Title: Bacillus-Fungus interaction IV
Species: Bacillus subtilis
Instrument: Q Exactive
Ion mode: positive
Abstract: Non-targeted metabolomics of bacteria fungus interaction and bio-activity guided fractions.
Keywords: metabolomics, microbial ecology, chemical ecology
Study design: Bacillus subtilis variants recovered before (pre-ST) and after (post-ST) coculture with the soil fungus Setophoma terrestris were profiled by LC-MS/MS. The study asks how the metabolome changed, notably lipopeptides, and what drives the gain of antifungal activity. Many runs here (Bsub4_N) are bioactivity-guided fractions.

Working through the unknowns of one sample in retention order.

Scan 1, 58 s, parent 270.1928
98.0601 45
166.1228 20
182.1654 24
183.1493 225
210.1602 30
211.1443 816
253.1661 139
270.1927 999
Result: Tentatively cyclo(L-Leu-Arg), CC(C)CC1NC(=O)C(CCCNC(=N)N)NC1=O or a related isomer (C12H23N5O2, [M+H]+). Confidence 0.51.
Peak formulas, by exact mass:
- 98.0601 C5H8NO+
- 183.1493 C10H19N2O+
- 211.1443 C11H19N2O2+
- 253.1661 C12H21N4O2+
- 270.1927 C12H24N5O2+ precursor
Ranked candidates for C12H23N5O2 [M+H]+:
- cyclo(L-Leu-Arg), CC(C)CC1NC(=O)C(CCCNC(=N)N)NC1=O, p=0.36
- CCC(C)C1NC(=O)C(CCCNC(=N)N)NC1=O (in silico), p=0.08
- something else, p=0.56

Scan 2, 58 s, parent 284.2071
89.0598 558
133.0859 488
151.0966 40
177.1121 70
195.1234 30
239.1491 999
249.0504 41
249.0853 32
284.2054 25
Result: [M+NH4]+ of C12H26O6; best candidate, uncertain: 3,6,9,12,15-Pentaoxaheptadecan-1-ol, CCOCCOCCOCCOCCOCCO. Class: Organooxygen compounds. Confidence 0.54.
Peak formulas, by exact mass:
- 89.0598 C4H9O2+
- 133.0859 C6H13O3+
- 151.0966 C6H15O4+
- 239.1491 C10H23O6+
- 284.2054 C12H30NO6+ precursor
Ranked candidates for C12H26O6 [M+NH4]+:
- 3,6,9,12,15-Pentaoxaheptadecan-1-ol, CCOCCOCCOCCOCCOCCO, p=0.54
- something else, p=0.46

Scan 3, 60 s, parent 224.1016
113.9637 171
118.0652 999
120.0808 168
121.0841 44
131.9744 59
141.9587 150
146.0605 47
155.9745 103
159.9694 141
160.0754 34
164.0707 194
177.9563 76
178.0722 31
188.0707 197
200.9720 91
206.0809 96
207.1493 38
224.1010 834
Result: By mass alone: 120.0808 C8H10N+, 118.0652 C8H8N+. Often a marker: 120.0808 (phenylalanine immonium); isomers are possible.

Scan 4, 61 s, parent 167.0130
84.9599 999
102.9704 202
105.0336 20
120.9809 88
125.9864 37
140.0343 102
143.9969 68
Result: Reads as inorganic or metal-containing ion. Confidence 0.80.

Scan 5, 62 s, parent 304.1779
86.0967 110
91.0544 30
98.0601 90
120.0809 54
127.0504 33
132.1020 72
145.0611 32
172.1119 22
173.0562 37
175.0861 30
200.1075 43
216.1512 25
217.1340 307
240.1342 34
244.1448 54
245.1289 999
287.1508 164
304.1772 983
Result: Likely N=C(N)NCCCC1NC(=O)C(Cc2ccccc2)NC1=O or a close isomer (C15H21N5O2, [M+H]+). Class: Carboxylic acids and derivatives. Confidence 0.72.
Peak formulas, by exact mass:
- 86.0967 C5H12N+
- 98.0601 C5H8NO+
- 120.0809 C8H10N+
- 132.1020 C6H14NO2+
- 200.1075 C13H14NO+
- 217.1340 C13H17N2O+
- 244.1448 C14H18N3O+
- 245.1289 C14H17N2O2+
- 287.1508 C15H19N4O2+
- 304.1772 C15H22N5O2+ precursor
Ranked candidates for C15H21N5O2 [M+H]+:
- N=C(N)NCCCC1NC(=O)C(Cc2ccccc2)NC1=O, p=0.72
- something else, p=0.28

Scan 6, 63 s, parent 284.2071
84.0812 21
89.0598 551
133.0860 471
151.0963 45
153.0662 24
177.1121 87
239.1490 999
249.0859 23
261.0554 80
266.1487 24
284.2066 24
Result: [M+NH4]+ of C12H26O6; best candidate, uncertain: 3,6,9,12,15-Pentaoxaheptadecan-1-ol, CCOCCOCCOCCOCCOCCO. Class: Organooxygen compounds. Confidence 0.54.
Peak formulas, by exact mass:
- 89.0598 C4H9O2+
- 133.0860 C6H13O3+
- 151.0963 C6H15O4+
- 239.1490 C10H23O6+
- 284.2066 C12H30NO6+ precursor
Ranked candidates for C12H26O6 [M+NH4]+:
- 3,6,9,12,15-Pentaoxaheptadecan-1-ol, CCOCCOCCOCCOCCOCCO, p=0.54
- something else, p=0.46

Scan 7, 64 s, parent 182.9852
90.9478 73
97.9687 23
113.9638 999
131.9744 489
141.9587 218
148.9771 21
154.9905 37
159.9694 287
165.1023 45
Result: Reads as inorganic or metal-containing ion. Confidence 0.80.

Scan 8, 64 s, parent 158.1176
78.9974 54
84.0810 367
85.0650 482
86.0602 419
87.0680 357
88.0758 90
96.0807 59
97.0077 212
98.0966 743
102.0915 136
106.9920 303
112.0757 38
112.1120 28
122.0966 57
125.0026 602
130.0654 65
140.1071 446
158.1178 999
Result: Ion C8H16NO2+, likely [M+H]+ of C8H15NO2; structure open. Confidence 0.79.
Peak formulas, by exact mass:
- 84.0810 C5H10N+
- 85.0650 C5H9O+
- 86.0602 C4H8NO+
- 88.0758 C4H10NO+
- 96.0807 C6H10N+
- 98.0966 C6H12N+
- 102.0915 C5H12NO+
- 112.0757 C6H10NO+
- 122.0966 C8H12N+
- 140.1071 C8H14NO+
- 158.1178 C8H16NO2+ precursor

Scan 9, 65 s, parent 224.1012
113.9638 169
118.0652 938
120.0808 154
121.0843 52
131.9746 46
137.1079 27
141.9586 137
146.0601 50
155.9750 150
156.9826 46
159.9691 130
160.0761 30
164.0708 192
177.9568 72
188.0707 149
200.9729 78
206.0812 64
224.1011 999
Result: By mass alone: 120.0808 C8H10N+, 118.0652 C8H8N+. Often a marker: 120.0808 (phenylalanine immonium); isomers are possible.

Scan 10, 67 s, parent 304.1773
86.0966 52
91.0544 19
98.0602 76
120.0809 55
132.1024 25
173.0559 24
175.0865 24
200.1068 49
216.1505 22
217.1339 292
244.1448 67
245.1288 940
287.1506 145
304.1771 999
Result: Likely N=C(N)NCCCC1NC(=O)C(Cc2ccccc2)NC1=O or a close isomer (C15H21N5O2, [M+H]+). Confidence 0.75.
Peak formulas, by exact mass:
- 86.0966 C5H12N+
- 98.0602 C5H8NO+
- 120.0809 C8H10N+
- 200.1068 C13H14NO+
- 217.1339 C13H17N2O+
- 244.1448 C14H18N3O+
- 245.1288 C14H17N2O2+
- 287.1506 C15H19N4O2+
- 304.1771 C15H22N5O2+ precursor
Ranked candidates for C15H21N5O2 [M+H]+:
- N=C(N)NCCCC1NC(=O)C(Cc2ccccc2)NC1=O, p=0.75
- something else, p=0.25

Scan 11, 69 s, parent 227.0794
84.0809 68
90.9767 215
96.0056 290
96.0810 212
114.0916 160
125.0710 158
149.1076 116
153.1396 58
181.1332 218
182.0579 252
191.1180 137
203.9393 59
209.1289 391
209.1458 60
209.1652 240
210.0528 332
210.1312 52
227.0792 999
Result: Ion formula C11H12N2NaO2+; adduct and structure open.

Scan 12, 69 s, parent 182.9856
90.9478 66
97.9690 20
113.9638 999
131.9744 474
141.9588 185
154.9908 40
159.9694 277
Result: Reads as inorganic or metal-containing ion. Confidence 0.80.

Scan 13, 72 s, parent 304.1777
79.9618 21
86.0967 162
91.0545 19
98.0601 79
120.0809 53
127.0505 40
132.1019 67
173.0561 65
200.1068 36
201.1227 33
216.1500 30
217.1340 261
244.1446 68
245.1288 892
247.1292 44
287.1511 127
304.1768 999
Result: Likely N=C(N)NCCCC1NC(=O)C(Cc2ccccc2)NC1=O or a close isomer (C15H21N5O2, [M+H]+). Class: Carboxylic acids and derivatives. Confidence 0.71.
Peak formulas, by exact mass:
- 86.0967 C5H12N+
- 98.0601 C5H8NO+
- 120.0809 C8H10N+
- 127.0505 C5H7N2O2+
- 132.1019 C6H14NO2+
- 200.1068 C13H14NO+
- 217.1340 C13H17N2O+
- 244.1446 C14H18N3O+
- 245.1288 C14H17N2O2+
- 287.1511 C15H19N4O2+
- 304.1768 C15H22N5O2+ precursor
Ranked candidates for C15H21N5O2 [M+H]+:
- N=C(N)NCCCC1NC(=O)C(Cc2ccccc2)NC1=O, p=0.71
- something else, p=0.29

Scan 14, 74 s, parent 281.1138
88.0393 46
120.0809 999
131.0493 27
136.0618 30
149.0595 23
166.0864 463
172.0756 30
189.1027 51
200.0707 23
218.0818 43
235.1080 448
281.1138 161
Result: [M+H]+ of C13H16N2O5; best candidate, uncertain: beta-aspartyl-phenylalanine, NC(CC(=O)NC(Cc1ccccc1)C(=O)O)C(=O)O. Confidence 0.60.
Peak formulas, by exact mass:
- 88.0393 C3H6NO2+
- 120.0809 C8H10N+
- 166.0864 C9H12NO2+
- 189.1027 C11H13N2O+
- 218.0818 C12H12NO3+
- 235.1080 C12H15N2O3+
- 281.1138 C13H17N2O5+ precursor
Ranked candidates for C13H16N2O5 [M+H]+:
- beta-aspartyl-phenylalanine, NC(CC(=O)NC(Cc1ccccc1)C(=O)O)C(=O)O, p=0.60
- Asp-Phe, NC(CC(=O)O)C(=O)NC(Cc1ccccc1)C(=O)O, p=0.05
- something else, p=0.35

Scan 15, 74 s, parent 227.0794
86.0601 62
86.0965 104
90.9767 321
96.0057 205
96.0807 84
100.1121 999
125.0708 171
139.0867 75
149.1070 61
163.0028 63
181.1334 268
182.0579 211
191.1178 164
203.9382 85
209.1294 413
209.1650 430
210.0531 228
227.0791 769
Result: Ion formula C11H12N2NaO2+; adduct and structure open.

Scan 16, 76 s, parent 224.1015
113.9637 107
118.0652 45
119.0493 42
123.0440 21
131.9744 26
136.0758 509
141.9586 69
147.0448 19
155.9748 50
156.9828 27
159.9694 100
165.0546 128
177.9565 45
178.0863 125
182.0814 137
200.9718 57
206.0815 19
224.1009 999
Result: By mass alone: 136.0758 C8H10NO+, 118.0652 C8H8N+. Often a marker: 136.0758 (tyrosine immonium); isomers are possible.

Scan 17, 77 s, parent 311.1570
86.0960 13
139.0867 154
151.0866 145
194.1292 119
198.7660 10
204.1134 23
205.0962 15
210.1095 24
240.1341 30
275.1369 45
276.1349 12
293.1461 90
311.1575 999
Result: Ion C13H24N2NaO5+, likely [M+Na]+ of C13H24N2O5; structure open. Another ion of the same compound would help confirm this. Confidence 0.83.
Peak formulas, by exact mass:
- 86.0960 C5H12N+
- 139.0867 C7H11N2O+
- 151.0866 C8H11N2O+
- 210.1095 C9H17NNaO3+
- 293.1461 C13H22N2NaO4+
- 311.1575 C13H24N2NaO5+ precursor

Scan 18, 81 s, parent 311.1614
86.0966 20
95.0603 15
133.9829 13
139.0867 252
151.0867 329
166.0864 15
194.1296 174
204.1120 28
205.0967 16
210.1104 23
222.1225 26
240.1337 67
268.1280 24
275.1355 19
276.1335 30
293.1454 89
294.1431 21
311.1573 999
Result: By mass alone: 151.0867 C8H11N2O+, 139.0867 C7H11N2O+, 86.0966 C5H12N+. Ranked ion formulas (unconfirmed): C16H19N6O+, score 0.17.

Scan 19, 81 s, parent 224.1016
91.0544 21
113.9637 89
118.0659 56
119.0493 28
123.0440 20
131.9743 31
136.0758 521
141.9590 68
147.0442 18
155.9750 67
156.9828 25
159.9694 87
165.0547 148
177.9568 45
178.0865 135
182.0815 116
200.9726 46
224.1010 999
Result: By mass alone: 136.0758 C8H10NO+. Often a marker: 136.0758 (tyrosine immonium); isomers are possible.

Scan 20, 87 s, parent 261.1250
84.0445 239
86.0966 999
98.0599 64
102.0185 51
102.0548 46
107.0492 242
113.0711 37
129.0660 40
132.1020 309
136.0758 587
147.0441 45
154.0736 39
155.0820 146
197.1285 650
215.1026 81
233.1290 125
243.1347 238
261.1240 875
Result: Likely cyclo(tyrosyl-prolyl), O=C1NC(Cc2ccc(O)cc2)C(=O)N2CCCC12 or a close isomer (C14H16N2O3, [M+H]+). Confidence 0.86.
Peak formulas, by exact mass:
- 84.0445 C4H6NO+
- 86.0966 C5H12N+
- 98.0599 C5H8NO+
- 102.0185 C3H4NO3+
- 102.0548 C4H8NO2+
- 107.0492 C7H7O+
- 129.0660 C5H9N2O2+
- 136.0758 C8H10NO+
- 147.0441 C9H7O2+
- 155.0820 C7H11N2O2+
- 233.1290 C13H17N2O2+
- 261.1240 C14H17N2O3+ precursor
Ranked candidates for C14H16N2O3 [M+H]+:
- cyclo(tyrosyl-prolyl), O=C1NC(Cc2ccc(O)cc2)C(=O)N2CCCC12, p=0.86
- O=C1NC2CCCN(C2=O)C1Cc1ccc(O)cc1, p=0.05
- something else, p=0.09

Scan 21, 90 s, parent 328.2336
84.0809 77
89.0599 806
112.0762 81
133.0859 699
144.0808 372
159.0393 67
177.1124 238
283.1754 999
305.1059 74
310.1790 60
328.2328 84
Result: Ion formula probably C14H34NO7+. Confidence 0.90.
Peak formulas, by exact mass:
- 89.0599 C4H9O2+
- 133.0859 C6H13O3+
- 177.1124 C8H17O4+
- 283.1754 C12H27O7+
- 328.2328 C14H34NO7+ precursor

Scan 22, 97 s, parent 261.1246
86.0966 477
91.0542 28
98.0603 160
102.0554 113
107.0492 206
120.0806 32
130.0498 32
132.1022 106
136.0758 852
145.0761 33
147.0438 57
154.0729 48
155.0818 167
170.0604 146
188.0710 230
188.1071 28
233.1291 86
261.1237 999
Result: Tentatively cyclo(tyrosyl-prolyl), O=C1NC(Cc2ccc(O)cc2)C(=O)N2CCCC12 or a related isomer (C14H16N2O3, [M+H]+). Confidence 0.65.
Peak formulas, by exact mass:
- 86.0966 C5H12N+
- 98.0603 C5H8NO+
- 102.0554 C4H8NO2+
- 107.0492 C7H7O+
- 136.0758 C8H10NO+
- 147.0438 C9H7O2+
- 155.0818 C7H11N2O2+
- 170.0604 C11H8NO+
- 188.0710 C11H10NO2+
- 233.1291 C13H17N2O2+
- 261.1237 C14H17N2O3+ precursor
Ranked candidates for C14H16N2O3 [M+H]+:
- cyclo(tyrosyl-prolyl), O=C1NC(Cc2ccc(O)cc2)C(=O)N2CCCC12, p=0.65
- O=C1NC2CCCN(C2=O)C1Cc1ccc(O)cc1, p=0.07
- something else, p=0.28

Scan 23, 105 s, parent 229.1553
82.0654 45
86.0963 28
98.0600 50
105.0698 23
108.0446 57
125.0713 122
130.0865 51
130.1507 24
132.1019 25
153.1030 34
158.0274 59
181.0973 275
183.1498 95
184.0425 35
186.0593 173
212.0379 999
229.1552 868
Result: Ion C11H21N2O3+, likely [M+H]+ of C11H20N2O3; structure open.

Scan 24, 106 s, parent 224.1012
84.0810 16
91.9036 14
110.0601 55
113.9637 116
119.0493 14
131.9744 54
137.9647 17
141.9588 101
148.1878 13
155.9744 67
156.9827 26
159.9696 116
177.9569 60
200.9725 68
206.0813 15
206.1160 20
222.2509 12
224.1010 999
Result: Reads as inorganic or metal-containing ion. Confidence 0.80.

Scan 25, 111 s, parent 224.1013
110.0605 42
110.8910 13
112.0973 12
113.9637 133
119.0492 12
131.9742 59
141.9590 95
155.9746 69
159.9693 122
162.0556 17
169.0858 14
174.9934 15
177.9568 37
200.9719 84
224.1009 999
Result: Reads as inorganic or metal-containing ion. Confidence 0.80.
